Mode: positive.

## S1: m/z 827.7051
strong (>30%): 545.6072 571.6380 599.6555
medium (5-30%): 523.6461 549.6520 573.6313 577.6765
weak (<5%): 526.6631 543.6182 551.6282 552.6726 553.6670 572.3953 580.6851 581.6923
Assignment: Composition C51H96NaO6+; not identified further. A better scan would help confirm this. Retention time: 70.5 min.

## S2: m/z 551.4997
strong (>30%): 95.0852 [C7H11+] 551.5004 [C35H67O4+ (precursor)]
medium (5-30%): 97.1008 [C7H13+] 109.1009 [C8H13+] 111.1166 [C8H15+] 121.1010 [C9H13+] 123.1166 [C9H15+] 135.1167 [C10H15+] 137.1324 [C10H17+] 211.2054 [C14H27O+] 239.2368 [C16H31O+]
weak (<5%): 93.0695 [C7H9+] 96.0885 98.1042 107.0852 [C8H11+] 110.1043 112.1199 122.1043 124.1199 125.1323 [C9H17+] 136.1201 138.1357 149.1325 [C11H17+] 150.1354 151.1480 [C11H19+] 163.1479 165.1637 [C12H21+] 212.2090 221.2266 [C16H29+] 237.2211 [C16H29O+] 238.2243 240.2400 247.2420 248.2456 265.2525 [C18H33O+] 266.2554
Assignment: Tentative composition C35H67O4+. Class: Glycerolipids. A better scan would help confirm this. Estimated probability 0.88. Retention time: 70.5 min.

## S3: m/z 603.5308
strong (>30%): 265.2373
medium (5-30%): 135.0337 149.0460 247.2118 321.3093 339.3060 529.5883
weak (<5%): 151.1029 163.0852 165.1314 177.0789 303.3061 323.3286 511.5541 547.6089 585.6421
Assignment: Tentative composition C39H71O4+. Some main peaks are unassigned, so the spectrum may be mixed. Retention time: 70.6 min.

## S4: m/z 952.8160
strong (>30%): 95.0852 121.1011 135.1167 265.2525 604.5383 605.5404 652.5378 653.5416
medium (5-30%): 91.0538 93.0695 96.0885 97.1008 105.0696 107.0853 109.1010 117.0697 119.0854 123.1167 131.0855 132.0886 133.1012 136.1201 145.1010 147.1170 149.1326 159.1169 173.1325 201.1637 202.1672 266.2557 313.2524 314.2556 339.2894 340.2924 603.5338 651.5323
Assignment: Composition C61H108NO6+; not identified further. Class: Glycerolipids. What was isolated is the M+2 isotope of that ion. Estimated probability 0.94. Retention time: 70.6 min.

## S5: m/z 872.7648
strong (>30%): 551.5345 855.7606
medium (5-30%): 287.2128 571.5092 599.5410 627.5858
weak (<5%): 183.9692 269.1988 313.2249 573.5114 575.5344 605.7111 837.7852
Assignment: Tentative composition C55H102NO6+. Retention time: 70.7 min.

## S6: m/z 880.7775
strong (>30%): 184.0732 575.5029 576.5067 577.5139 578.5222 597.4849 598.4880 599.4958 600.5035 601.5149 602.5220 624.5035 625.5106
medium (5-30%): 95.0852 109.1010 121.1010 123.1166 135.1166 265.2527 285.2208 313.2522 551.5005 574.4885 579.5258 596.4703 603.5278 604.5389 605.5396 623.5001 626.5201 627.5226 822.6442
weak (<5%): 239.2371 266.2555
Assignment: Fragments with one fitting formula: 135.1166 C10H15+, 123.1166 C9H15+, 121.1010 C9H13+, 109.1010 C8H13+, 95.0852 C7H11+. No formula scored well. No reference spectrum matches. Retention time: 70.8 min.

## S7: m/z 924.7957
strong (>30%): 577.6653 [C41H85+] 605.6794 625.6377 907.8970
medium (5-30%): 313.3282 603.6697 623.6142 [C44H79O+] 651.6584
weak (<5%): 285.2493 287.2905 295.2897 339.3505 341.3888 551.6845 579.6561 627.6859 653.6484 889.8931
Assignment: Tentative composition C59H106NO6+. Estimated probability 0.77. Retention time: 70.8 min.

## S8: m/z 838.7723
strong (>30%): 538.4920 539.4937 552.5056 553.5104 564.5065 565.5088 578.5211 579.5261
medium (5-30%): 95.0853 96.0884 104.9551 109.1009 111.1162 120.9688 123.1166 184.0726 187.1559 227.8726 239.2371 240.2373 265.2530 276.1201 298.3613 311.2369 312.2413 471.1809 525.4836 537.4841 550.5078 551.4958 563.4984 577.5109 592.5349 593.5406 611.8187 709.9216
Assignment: Tentative composition C52H102NO6+. What was isolated is the M+2 isotope of that ion. Retention time: 70.8 min.

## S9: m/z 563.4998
strong (>30%): 95.0852 [C7H11+] 109.1010 [C8H13+] 563.5029 [C36H67O4+ (precursor)]
medium (5-30%): 93.0696 [C7H9+] 97.1008 [C7H13+] 107.0853 [C8H11+] 111.1166 [C8H15+] 121.1011 [C9H13+] 123.1167 [C9H15+] 135.1167 [C10H15+] 137.1324 [C10H17+] 149.1324 [C11H17+] 151.1481 [C11H19+] 163.1481 [C12H19+] 225.2212 [C15H29O+] 233.2264 [C17H29+] 239.2368 [C16H31O+] 251.2367 [C17H31O+] 265.2525 [C18H33O+]
weak (<5%): 96.0886 97.0646 99.0802 110.1042 111.0803 [C7H11O+] 125.0958 125.1324 [C9H17+] 139.1117 [C9H15O+] 153.1273 [C10H17O+] 165.1637 [C12H21+] 177.1638 191.1792 221.2259 237.2211 247.2419 [C18H31+] 279.2676 313.2733
Assignment: Tentative composition C36H67O4+. Retention time: 70.9 min.

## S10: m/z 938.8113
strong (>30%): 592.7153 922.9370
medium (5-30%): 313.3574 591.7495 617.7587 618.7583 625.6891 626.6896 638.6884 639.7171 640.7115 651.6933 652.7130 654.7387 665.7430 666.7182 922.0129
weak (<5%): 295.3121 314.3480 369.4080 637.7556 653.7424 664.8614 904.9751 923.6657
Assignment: Tentative composition C60H108NO6+. Retention time: 70.9 min.

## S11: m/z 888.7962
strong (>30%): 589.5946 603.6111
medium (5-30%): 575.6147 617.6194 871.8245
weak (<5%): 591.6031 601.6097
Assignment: Composition C56H106NO6+; not identified further. A better scan would help confirm this. Retention time: 70.9 min.

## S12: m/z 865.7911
strong (>30%): 95.0852 [C7H11+] 97.1008 [C7H13+] 109.1009 [C8H13+] 121.1011 [C9H13+] 135.1167 [C10H15+] 289.2525 [C20H33O+] 313.2523 [C22H33O+] 565.5090
medium (5-30%): 93.0695 [C7H9+] 96.0885 98.1042 107.0852 [C8H11+] 110.1041 111.1165 [C8H15+] 122.1044 123.1166 [C9H15+] 131.0854 [C10H11+] 136.1202 137.1321 [C10H17+] 145.1010 [C11H13+] 149.1325 [C11H17+] 159.1166 [C12H15+] 173.1323 [C13H17+] 187.1478 [C14H19+] 201.1634 [C15H21+] 215.1794 [C16H23+] 265.2527 [C18H33O+] 266.2552 295.2424 [C22H31+] 564.5070 566.5129 [C35H68NO4+] 578.5194 579.5246 580.5272 [C36H70NO4+] 591.5236 [C37H69NO4+•] 592.5291 [C37H70NO4+]
Assignment: Tentative composition C53H105N2O6+. Another ion of the same compound would help confirm this. Estimated probability 0.59. Retention time: 71.0 min.

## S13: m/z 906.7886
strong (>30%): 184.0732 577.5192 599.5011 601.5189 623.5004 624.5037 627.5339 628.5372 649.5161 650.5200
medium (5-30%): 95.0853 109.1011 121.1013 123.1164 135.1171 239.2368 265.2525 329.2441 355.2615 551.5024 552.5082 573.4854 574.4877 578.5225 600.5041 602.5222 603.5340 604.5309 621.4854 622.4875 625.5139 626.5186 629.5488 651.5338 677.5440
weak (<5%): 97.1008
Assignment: Fragments with one fitting formula: 135.1171 C10H15+, 123.1164 C9H15+, 121.1013 C9H13+, 109.1011 C8H13+, 95.0853 C7H11+. No formula scored well. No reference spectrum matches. Retention time: 71.0 min.

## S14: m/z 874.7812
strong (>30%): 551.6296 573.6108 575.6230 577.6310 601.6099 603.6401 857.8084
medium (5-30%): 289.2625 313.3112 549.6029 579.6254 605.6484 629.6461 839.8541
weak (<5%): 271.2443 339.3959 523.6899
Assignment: Tentative composition C55H104NO6+. Retention time: 71.0 min.

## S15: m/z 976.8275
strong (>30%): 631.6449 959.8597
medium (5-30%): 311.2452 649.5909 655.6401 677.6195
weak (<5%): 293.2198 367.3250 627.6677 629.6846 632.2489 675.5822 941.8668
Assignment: Composition C63H110NO6+; not identified further. A better scan would help confirm this. Retention time: 71.0 min.

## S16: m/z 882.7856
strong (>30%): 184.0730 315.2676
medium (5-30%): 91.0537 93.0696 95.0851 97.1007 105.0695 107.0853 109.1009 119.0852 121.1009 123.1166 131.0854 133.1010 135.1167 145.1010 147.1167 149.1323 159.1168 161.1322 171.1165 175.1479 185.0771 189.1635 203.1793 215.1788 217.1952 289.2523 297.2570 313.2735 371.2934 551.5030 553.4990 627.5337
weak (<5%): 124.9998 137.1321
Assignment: Fragments with one fitting formula: 171.1165 C13H15+, 161.1322 C12H17+, 159.1168 C12H15+, 149.1323 C11H17+, 147.1167 C11H15+, 145.1010 C11H13+, 135.1167 C10H15+, 133.1010 C10H13+, 131.0854 C10H11+, 123.1166 C9H15+, 121.1009 C9H13+, 119.0852 C9H11+, 109.1009 C8H13+, 107.0853 C8H11+, 105.0695 C8H9+, 97.1007 C7H13+, 95.0851 C7H11+, 93.0696 C7H9+, 91.0537 C7H7+. No formula scored well. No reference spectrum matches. Retention time: 71.0 min.

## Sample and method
Species: Homo sapiens
Acquired on: LTQ Orbitrap Velos
Study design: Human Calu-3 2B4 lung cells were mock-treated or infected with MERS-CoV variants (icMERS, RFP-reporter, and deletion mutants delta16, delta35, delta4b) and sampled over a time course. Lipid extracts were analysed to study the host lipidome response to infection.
Treatment: MERS-CoV delta35 mutant infection
Material: Calu-3 2B4 cells
Time: 7 hours
Method: lipidomics, positive mode
Study: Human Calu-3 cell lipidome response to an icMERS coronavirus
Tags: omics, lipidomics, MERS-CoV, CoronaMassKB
